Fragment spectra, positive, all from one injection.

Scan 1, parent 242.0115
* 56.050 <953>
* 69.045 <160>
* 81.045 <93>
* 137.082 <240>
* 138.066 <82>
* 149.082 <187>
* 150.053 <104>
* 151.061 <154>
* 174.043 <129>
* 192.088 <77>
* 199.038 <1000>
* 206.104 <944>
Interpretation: Low-mass fragments fit 56.050 C3H6N+. No formula scored well. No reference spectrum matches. The spectrum may be mixed. RT = 1.1 min CE 57.

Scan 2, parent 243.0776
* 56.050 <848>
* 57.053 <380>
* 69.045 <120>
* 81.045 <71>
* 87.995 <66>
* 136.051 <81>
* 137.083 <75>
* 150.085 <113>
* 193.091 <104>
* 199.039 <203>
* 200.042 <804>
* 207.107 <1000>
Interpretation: Low-mass fragments fit 137.083 C6H9N4+, 81.045 C4H5N2+, 69.045 C3H5N2+, 56.050 C3H6N+. No formula scored well. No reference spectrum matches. The spectrum may be mixed. RT = 1.2 min CE 57.

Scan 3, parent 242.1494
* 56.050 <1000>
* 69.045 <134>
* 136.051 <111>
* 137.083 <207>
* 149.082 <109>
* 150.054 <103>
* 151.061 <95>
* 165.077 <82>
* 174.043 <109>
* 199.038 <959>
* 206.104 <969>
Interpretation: Ion formula probably C11H20N3O3+. This scan alone may not settle the call. The spectrum may be mixed. RT = 1.1 min CE 57.

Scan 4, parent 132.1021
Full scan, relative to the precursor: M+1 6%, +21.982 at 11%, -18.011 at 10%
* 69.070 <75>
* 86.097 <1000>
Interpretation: Tentatively Leucine, CC(C)CC(N)C(=O)O or a related isomer (C6H13NO2, [M+H]+). Class: Carboxylic acids and derivatives. (p = 0.55). RT = 1.2 min CE 57.
Annotated peaks: 86.097 C5H12N+ loss of CH2O2; 69.070 C5H9+ loss of CH5NO2
Candidates for C6H13NO2 [M+H]+, with the chance of each: 55% Leucine, CC(C)CC(N)C(=O)O; 9% Isoleucine, CCC(C)C(N)C(=O)O; 36% something else

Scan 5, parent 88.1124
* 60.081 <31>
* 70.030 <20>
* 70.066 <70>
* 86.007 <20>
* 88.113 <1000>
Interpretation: Composition C5H14N+; not identified further. This scan alone may not settle the call. RT = 1.2 min CE 57.

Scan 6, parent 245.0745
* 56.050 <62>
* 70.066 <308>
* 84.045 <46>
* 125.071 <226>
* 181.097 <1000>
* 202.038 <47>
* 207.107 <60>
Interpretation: Low-mass fragments fit 56.050 C3H6N+. No formula scored well. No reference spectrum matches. The spectrum may be mixed. RT = 1.1 min CE 57.

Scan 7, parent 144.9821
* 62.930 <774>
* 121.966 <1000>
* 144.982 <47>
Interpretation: Reads as inorganic or metal-containing ion. (p = 0.80). RT = 1.1 min CE 57.

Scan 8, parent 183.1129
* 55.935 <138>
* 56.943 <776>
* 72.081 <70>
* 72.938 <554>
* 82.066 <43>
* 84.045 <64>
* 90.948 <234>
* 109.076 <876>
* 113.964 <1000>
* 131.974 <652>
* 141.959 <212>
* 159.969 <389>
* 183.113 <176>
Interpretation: Composition C9H15N2O2+; not identified further. Possibly formed in the source. Much of the strong signal is not assigned to this ion. The spectrum may be mixed. RT = 1.2 min CE 57.

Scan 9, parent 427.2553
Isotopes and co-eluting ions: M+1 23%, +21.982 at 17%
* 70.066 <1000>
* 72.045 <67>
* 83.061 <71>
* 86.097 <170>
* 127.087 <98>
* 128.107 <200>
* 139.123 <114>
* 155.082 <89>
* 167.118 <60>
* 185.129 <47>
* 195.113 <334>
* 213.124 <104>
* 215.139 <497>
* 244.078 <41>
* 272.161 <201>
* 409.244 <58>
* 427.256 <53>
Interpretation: C20H35N4O6+; most likely C20H34N4O6 as [M+H]+. No structure assigned. (p = 0.89). RT = 1.2 min CE 57.
Annotated peaks: 427.256 C20H35N4O6+ (precursor); 272.161 C12H22N3O4+ loss of C8H13NO2; 215.139 C10H19N2O3+; 213.124 C10H17N2O3+; 195.113 C10H15N2O2+; 185.129 C9H17N2O2+; 167.118 C9H15N2O+; 155.082 C7H11N2O2+; 139.123 C8H15N2+; 128.107 C7H14NO+; 127.087 C6H11N2O+; 86.097 C5H12N+; 83.061 C4H7N2+; 72.045 C3H6NO+; 70.066 C4H8N+
Candidates for C20H34N4O6 [M+H]+, with the chance of each: 12% CC(=O)NC(CC(C)C)C(=O)NCC(=O)N1CCCC1C(=O)NC(C(=O)O)C(C)C (in silico); 88% something else

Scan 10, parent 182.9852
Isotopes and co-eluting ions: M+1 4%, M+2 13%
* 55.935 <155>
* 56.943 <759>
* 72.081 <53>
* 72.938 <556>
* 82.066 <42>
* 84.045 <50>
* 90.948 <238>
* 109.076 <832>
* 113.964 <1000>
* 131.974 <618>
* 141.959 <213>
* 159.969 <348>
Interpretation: Reads as inorganic or metal-containing ion. (p = 0.80). RT = 1.1 min CE 57.

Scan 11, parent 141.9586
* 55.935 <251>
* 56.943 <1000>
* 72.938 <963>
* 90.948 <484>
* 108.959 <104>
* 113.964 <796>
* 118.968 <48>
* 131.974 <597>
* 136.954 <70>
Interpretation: Reads as inorganic or metal-containing ion. (p = 0.80). RT = 1.1 min CE 57.

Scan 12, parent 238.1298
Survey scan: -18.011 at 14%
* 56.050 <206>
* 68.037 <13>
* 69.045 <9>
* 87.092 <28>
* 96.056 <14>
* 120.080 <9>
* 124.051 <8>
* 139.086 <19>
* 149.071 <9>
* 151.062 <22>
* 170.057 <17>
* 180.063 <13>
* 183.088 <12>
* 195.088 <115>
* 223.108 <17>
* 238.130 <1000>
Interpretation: Ion formula probably C10H16N5O2+. (p = 0.53). RT = 1.2 min CE 57.
Annotated peaks: 238.130 C10H16N5O2+ (precursor); 195.088 C8H11N4O2+ loss of C2H5N; 183.088 C7H11N4O2+ loss of C3H5N; 151.062 C6H7N4O+ loss of C4H9NO; 149.071 C8H9N2O+ loss of C2H7N3O; 139.086 C7H11N2O+ loss of C3H5N3O; 124.051 C5H6N3O+ loss of C5H10N2O; 120.080 C8H10N+ loss of C2H6N4O2; 96.056 C4H6N3+ loss of C6H10N2O2; 87.092 C4H11N2+ loss of C6H5N3O2; 69.045 C3H5N2+ loss of C7H11N3O2; 56.050 C3H6N+ loss of C7H10N4O2

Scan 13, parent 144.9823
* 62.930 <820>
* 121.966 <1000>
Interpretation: Reads as inorganic or metal-containing ion. (p = 0.80). RT = 1.2 min CE 57.

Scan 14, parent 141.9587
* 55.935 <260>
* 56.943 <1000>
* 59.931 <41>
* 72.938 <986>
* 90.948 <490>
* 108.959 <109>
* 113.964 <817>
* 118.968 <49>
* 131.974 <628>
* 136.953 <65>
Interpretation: Reads as inorganic or metal-containing ion. (p = 0.80). RT = 1.2 min CE 57.

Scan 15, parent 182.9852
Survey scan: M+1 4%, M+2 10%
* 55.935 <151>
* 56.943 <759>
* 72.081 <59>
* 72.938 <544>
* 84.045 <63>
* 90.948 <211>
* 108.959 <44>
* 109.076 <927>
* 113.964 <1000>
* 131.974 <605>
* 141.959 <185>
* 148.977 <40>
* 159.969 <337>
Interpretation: Reads as inorganic or metal-containing ion. (p = 0.80). RT = 1.2 min CE 57.

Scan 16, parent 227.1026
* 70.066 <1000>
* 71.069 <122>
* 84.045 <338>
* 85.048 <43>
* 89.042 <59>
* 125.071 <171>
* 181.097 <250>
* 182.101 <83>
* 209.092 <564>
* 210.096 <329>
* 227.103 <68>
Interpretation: Tentatively Cyclo(Pro-Glu), O=C(O)CCC1NC(=O)C2CCCN2C1=O or a related isomer (C10H14N2O4, [M+H]+). Class: Carboxylic acids and derivatives. (p = 0.62) The spectrum may be mixed. RT = 1.2 min CE 57.
Annotated peaks: 227.103 C10H15N2O4+ (precursor); 209.092 C10H13N2O3+ loss of H2O; 181.097 C9H13N2O2+ loss of CH2O2; 125.071 C6H9N2O+ loss of C4H6O3; 84.045 C4H6NO+ loss of C6H9NO3; 70.066 C4H8N+ loss of C6H7NO4
Candidates for C10H14N2O4 [M+H]+, with the chance of each: 62% Cyclo(Pro-Glu), O=C(O)CCC1NC(=O)C2CCCN2C1=O; 4% CC(C(=O)O)N1CC(=O)N2CCCC2C1=O; 34% something else

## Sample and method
Instrument: Thermo Q Exactive HF hybrid Orbitrap
Dose: 20 µM
Medium: Brain Heart Infusion
Run type: medium control
Material: bacterial growth medium
Treatment: Moxonidinehydrochloride
Study: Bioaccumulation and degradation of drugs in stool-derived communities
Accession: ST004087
